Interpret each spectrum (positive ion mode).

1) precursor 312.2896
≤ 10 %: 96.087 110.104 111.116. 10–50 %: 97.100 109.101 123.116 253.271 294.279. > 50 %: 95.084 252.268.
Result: Ion formula probably C19H38NO2+. Confidence 0.74. RT 11.7 min.
Assigned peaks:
  294.279: C19H36NO+ (H2O lost)
  252.268: C17H34N+ (C2H4O2 lost)
  123.116: C9H15+ (C10H23NO2 lost)
  111.116: C8H15+
  109.101: C8H13+
  97.100: C7H13+
  95.084: C7H11+

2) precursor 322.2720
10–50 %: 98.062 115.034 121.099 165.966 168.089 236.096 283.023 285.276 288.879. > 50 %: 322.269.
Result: Ion formula probably C20H36NO2+. A better scan would help confirm this. Some main peaks are unassigned, so the spectrum may be mixed. RT 11.7 min.

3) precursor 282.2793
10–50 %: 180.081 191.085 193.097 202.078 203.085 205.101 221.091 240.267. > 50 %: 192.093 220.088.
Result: Ion formula probably C18H36NO+. A better scan would help confirm this. Some main peaks are unassigned, so the spectrum may be mixed. RT 11.7 min.

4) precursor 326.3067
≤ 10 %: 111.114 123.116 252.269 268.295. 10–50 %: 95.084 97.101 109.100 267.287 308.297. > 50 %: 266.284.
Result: Ion formula probably C20H40NO2+. A better scan would help confirm this. Confidence 0.75. RT 11.9 min.
Assigned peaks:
  308.297: C20H38NO+ (H2O lost)
  266.284: C18H36N+ (C2H4O2 lost)
  252.269: C17H34N+ (C3H6O2 lost)
  123.116: C9H15+
  111.114: C8H15+
  109.100: C8H13+
  97.101: C7H13+
  95.084: C7H11+

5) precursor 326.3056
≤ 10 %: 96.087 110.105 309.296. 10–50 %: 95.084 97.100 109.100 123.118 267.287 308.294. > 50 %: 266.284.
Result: Ion formula probably C20H40NO2+. Confidence 0.79. RT 12.0 min.
Assigned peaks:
  308.294: C20H38NO+ (H2O lost)
  266.284: C18H36N+ (C2H4O2 lost)
  109.100: C8H13+
  97.100: C7H13+
  95.084: C7H11+

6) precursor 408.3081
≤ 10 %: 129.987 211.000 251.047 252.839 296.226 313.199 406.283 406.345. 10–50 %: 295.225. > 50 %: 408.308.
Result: Ion formula probably C22H43NNaO4+. This ion alone may not settle the call. RT 12.1 min.

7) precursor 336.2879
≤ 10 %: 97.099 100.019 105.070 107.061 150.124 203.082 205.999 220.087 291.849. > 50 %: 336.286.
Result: Ion formula probably C19H39NNaO2+. This ion alone may not settle the call. RT 12.4 min.

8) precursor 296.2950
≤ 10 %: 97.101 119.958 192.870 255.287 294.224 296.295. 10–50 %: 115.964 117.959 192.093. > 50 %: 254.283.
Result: Ion formula probably C19H38NO+. This ion alone may not settle the call. Confidence 0.73. RT 12.4 min.
Assigned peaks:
  296.295: precursor
  254.283: C17H36N+ (C2H2O lost)
  97.101: C7H13+ (C12H25NO lost)

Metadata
Organism or sample type: Photorhabdus or Xenorhabdus
Acquired on: impact
Preparation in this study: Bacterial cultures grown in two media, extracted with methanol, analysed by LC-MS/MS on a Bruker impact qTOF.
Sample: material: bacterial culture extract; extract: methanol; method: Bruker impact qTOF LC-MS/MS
Study: PhotoXeno Thai screen
MassIVE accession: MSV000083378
